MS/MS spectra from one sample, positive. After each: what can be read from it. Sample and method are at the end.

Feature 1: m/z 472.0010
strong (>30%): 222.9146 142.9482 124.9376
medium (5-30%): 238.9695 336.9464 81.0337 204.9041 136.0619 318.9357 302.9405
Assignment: Likely inorganic or metal-containing ion. Elutes at 17 s.

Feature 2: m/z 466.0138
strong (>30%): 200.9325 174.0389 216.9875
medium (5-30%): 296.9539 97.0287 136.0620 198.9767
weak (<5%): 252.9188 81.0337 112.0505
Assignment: Composition C10H15N5NaO11P2+; not identified further. Class: Purine nucleotides. Elutes at 17 s.
Peak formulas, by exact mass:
  216.9875 = C5H7NaO6P+
  198.9767 = C5H5NaO5P+
  136.0620 = C5H6N5+
  97.0287 = C5H5O2+
  81.0337 = C5H5O+

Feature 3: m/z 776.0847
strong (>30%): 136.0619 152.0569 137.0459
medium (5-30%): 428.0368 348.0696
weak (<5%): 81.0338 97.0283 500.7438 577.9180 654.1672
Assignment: Formula: undetermined. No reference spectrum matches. Elutes at 19 s.

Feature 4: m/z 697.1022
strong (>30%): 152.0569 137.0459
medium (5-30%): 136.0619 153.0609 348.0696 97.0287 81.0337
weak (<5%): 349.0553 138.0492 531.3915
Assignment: Tentatively Inosine-5'-monophosphate, O=c1nc[nH]c2c1ncn2C1OC(COP(=O)(O)O)C(O)C1O (C10H13N4O8P, [2M+H]+). This ion alone may not settle the call. Elutes at 19 s.
Peak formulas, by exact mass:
  152.0569 = C5H6N5O+
  137.0459 = C5H5N4O+
  136.0619 = C5H6N5+
  97.0287 = C5H5O2+
  81.0337 = C5H5O+

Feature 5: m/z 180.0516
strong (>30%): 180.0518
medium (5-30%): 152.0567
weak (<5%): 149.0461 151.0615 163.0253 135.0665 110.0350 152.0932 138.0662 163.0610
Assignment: Tentatively Xanthopterin, Nc1nc(O)c2[nH]c(=O)cnc2n1 or a related isomer (C6H5N5O2, [M+H]+). Elutes at 20 s.

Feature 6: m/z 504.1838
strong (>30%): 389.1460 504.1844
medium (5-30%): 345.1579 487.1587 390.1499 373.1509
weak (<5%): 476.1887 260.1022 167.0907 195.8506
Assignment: Neutral losses: NH3 to 487.1587. Formula candidates: C23H31NNaO10+, score 0.48. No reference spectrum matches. Elutes at 21 s.

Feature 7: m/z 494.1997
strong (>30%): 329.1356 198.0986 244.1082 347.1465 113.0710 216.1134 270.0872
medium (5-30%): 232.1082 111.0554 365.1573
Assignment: Neutral losses: C5H7NO3 to 365.1573. Formula: undetermined. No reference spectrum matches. Elutes at 22 s.

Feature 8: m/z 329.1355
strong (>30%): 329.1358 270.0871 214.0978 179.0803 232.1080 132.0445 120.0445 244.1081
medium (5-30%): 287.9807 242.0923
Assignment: Formula: undetermined. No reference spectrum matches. Elutes at 23 s.

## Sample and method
Instrument: Q Exactive
Method: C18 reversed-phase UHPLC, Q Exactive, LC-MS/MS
Material: Sigma chemical standard mixture
Run type: standard
Study: ONR - Primary - Standards
Keywords: metabolomics, ONR, SEED, Standards
